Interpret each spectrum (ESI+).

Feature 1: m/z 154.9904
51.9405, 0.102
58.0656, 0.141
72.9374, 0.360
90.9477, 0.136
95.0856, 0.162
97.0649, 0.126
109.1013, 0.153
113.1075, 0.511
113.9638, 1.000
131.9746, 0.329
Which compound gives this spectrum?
Likely iron adduct ion: FeC4H7N2O+. Observed at 5.1 min.

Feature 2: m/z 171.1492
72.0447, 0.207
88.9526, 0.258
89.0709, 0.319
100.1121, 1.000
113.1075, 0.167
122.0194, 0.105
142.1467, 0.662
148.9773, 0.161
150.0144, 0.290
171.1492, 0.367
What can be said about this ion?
C9H19N2O+; most likely C9H18N2O as [M+H]+. No structure assigned. Observed at 4.8 min.
Peak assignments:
- 72.0447: C3H6NO+
- 89.0709: C3H9N2O+
- 100.1121: C6H14N+
- 113.1075: C6H13N2+
- 171.1492: C9H19N2O+ (precursor)

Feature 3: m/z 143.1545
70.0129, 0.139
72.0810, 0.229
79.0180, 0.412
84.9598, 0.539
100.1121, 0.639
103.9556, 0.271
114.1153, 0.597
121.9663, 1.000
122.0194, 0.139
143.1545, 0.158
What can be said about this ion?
C8H19N2+; most likely C8H18N2 as [M+H]+. No structure assigned. Much of the strong signal is not assigned to this ion. Observed at 4.9 min.

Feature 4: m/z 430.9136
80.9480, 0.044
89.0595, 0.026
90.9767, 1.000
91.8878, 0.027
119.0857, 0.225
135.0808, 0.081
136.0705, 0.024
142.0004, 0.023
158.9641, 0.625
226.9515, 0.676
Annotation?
Likely salt cluster ion: C6H6O12Na7+. Observed at 5.1 min.

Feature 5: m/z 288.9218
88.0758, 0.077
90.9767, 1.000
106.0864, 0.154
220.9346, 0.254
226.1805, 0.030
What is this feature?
Likely inorganic or metal-containing ion. Observed at 4.8 min.

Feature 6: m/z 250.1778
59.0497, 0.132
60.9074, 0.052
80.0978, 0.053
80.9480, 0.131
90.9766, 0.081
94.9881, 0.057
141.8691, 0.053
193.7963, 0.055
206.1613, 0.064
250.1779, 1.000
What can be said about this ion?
The ion is C13H25NNaO2+. Another ion of the same compound would help confirm this. Observed at 4.8 min.

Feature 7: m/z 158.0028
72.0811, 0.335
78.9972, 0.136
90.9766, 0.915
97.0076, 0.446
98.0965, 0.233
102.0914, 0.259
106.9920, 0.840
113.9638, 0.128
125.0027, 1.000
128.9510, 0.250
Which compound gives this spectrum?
No formula scored well. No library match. Observed at 4.6 min.

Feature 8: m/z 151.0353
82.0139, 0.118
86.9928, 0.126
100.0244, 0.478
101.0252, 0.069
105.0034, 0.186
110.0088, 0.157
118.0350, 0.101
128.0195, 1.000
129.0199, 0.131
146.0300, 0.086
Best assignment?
Likely magnesium adduct ion: MgC5H7N2O2+. Observed at 4.7 min.

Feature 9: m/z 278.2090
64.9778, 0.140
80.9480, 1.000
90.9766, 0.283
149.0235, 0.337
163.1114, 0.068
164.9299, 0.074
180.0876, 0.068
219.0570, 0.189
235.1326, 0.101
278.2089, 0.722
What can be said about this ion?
The ion is C15H29NNaO2+. Another ion of the same compound would help confirm this. Much of the strong signal is not assigned to this ion. Observed at 4.7 min.

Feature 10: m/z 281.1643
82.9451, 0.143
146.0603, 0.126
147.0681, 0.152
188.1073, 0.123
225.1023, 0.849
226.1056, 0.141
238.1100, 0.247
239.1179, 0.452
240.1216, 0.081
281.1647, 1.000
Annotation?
Best ion formula, uncertain: C18H21N2O+. Observed at 4.4 min.
Peak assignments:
- 146.0603: C9H8NO+
- 147.0681: C9H9NO+•
- 188.1073: C12H14NO+
- 225.1023: C14H13N2O+
- 238.1100: C15H14N2O+•
- 239.1179: C15H15N2O+
- 281.1647: C18H21N2O+ (precursor)

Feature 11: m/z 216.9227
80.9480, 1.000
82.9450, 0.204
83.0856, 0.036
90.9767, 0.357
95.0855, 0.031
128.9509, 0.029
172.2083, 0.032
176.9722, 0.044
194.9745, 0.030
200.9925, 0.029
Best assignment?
Likely salt cluster ion: C2O2ClF3Na3+. Observed at 4.7 min.

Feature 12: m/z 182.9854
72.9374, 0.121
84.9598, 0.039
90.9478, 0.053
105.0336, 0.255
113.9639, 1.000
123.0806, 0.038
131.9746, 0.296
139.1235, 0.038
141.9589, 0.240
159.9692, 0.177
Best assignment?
Likely inorganic or metal-containing ion. Observed at 4.7 min.

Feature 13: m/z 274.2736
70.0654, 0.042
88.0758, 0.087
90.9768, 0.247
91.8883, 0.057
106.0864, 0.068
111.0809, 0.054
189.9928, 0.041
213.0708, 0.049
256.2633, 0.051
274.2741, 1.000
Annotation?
The ion is C16H36NO2+. This scan alone may not settle the call. Observed at 4.8 min.

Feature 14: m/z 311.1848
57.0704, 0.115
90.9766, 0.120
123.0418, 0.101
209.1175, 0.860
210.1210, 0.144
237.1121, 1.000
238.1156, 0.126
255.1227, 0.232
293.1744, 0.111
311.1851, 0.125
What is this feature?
C17H27O5+; most likely C17H26O5 as [M+H]+. No structure assigned. Observed at 4.5 min.
Peak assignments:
- 57.0704: C4H9+
- 209.1175: C12H17O3+
- 237.1121: C13H17O4+
- 255.1227: C13H19O5+
- 293.1744: C17H25O4+
- 311.1851: C17H27O5+ (precursor)

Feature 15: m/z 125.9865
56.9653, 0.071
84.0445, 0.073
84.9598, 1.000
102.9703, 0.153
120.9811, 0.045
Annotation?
Likely calcium adduct ion: CaC3H4NO2+. Observed at 5.0 min.

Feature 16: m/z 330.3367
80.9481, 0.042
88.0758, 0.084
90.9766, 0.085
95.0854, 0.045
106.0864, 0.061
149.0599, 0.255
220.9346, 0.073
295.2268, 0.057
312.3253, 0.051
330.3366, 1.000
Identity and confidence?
The ion is C20H44NO2+. Observed at 5.1 min.

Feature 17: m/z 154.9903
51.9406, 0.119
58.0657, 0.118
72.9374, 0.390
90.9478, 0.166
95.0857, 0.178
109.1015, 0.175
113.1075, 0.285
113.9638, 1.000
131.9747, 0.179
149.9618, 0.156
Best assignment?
Likely iron adduct ion: FeC4H7N2O+. Observed at 4.5 min.

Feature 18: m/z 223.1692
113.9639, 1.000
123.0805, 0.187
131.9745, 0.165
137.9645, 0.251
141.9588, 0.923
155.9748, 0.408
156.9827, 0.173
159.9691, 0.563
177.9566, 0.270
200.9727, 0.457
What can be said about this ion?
C14H23O2+; most likely C14H22O2 as [M+H]+. No structure assigned. Much of the strong signal is not assigned to this ion. Observed at 5.0 min.

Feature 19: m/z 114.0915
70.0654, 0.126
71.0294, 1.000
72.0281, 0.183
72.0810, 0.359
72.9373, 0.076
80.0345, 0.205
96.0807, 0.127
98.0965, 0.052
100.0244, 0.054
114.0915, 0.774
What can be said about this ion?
C6H12NO+; most likely C6H11NO as [M+H]+. No structure assigned. Much of the strong signal is not assigned to this ion. Observed at 4.6 min.

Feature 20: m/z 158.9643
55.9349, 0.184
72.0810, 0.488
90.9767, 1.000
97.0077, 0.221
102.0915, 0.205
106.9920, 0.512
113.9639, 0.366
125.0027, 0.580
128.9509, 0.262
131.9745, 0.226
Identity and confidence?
No formula scored well. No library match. Observed at 4.5 min.

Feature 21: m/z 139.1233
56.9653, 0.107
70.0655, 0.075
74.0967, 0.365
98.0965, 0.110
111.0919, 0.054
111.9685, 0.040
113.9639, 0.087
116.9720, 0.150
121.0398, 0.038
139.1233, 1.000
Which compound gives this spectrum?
Best ion formula, uncertain: C8H15N2+. This scan alone may not settle the call. Observed at 5.0 min.
Peak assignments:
- 70.0655: C4H8N+
- 74.0967: C4H12N+
- 98.0965: C6H12N+
- 111.0919: C6H11N2+
- 139.1233: C8H15N2+ (precursor)

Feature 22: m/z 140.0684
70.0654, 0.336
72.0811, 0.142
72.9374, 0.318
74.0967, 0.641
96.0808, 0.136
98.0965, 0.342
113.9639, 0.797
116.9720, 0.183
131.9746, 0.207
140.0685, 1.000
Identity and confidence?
Fragments with one fitting formula: 72.0811 C4H10N+, 70.0654 C4H8N+. Possible markers: 70.0654 (proline immonium). No formula scored well. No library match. Observed at 4.6 min.

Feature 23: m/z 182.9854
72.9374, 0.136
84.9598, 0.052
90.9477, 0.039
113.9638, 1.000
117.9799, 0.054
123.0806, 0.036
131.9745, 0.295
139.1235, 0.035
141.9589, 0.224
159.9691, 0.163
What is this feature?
Likely inorganic or metal-containing ion. Observed at 5.1 min.

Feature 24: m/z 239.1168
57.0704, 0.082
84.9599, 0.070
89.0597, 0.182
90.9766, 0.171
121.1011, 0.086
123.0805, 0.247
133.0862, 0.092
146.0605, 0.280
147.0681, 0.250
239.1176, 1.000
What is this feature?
Fragments with one fitting formula: 133.0862 C6H13O3+, 123.0805 C8H11O+, 121.1011 C9H13+, 89.0597 C4H9O2+, 57.0704 C4H9+. Possible markers: 133.0862 (polyethylene glycol unit), 89.0597 (polyethylene glycol unit). No formula scored well. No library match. Observed at 4.9 min.

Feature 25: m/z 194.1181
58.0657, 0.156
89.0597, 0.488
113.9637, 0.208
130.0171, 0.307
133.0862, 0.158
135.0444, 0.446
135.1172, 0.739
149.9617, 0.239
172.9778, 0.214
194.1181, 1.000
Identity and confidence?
Best ion formula, uncertain: C11H16NO2+. This spectrum alone may not be enough to confirm it. Observed at 4.8 min.

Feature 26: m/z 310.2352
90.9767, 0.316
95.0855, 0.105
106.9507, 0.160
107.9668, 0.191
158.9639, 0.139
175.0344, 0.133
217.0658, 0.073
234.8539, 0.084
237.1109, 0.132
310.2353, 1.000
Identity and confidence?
The ion is C16H33NNaO3+. Another ion of the same compound would help confirm this. Observed at 4.8 min.

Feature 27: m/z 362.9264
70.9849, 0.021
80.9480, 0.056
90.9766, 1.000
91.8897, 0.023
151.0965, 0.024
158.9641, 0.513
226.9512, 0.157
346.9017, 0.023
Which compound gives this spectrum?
Likely salt cluster ion: C5H5O10Na6+. Observed at 4.7 min.

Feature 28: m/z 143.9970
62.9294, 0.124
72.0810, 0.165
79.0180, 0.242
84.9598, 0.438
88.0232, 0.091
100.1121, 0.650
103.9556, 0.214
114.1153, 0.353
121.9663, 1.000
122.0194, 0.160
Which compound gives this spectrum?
Fragments with one fitting formula: 79.0180 C5H3O+. No formula scored well. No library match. Observed at 4.8 min.

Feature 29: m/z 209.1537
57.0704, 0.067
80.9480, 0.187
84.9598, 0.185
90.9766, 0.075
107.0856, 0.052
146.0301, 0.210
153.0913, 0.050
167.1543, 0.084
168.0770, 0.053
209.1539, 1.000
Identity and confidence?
The ion is C13H21O2+. This scan alone may not settle the call. Observed at 4.8 min.

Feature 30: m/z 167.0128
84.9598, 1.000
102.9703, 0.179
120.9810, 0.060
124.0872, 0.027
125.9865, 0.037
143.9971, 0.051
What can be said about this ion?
Likely inorganic or metal-containing ion. Observed at 4.9 min.

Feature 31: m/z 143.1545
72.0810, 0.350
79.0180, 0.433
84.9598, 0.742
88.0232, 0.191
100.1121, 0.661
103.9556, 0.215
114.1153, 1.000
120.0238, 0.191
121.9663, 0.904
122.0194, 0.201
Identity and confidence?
C8H19N2+; most likely C8H18N2 as [M+H]+. No structure assigned. Much of the strong signal is not assigned to this ion. Observed at 4.5 min.

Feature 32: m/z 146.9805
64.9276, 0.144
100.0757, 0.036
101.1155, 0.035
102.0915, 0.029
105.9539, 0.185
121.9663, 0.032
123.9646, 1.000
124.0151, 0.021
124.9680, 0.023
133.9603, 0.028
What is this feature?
Likely inorganic or metal-containing ion. Observed at 4.7 min.

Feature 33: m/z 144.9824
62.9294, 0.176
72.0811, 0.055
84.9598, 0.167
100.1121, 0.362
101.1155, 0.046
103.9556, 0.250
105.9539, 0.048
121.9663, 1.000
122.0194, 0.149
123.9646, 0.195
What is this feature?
Likely inorganic or metal-containing ion. This scan alone may not settle the call. Observed at 5.0 min.

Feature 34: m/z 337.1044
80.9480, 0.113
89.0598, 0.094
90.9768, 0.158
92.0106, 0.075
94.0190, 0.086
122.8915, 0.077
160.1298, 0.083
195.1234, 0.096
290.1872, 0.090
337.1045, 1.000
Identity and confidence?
Best ion formula, uncertain: C18H18NaO5+. Another ion of the same compound would help confirm this. Observed at 5.0 min.

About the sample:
Sample: a blank or control run
MassIVE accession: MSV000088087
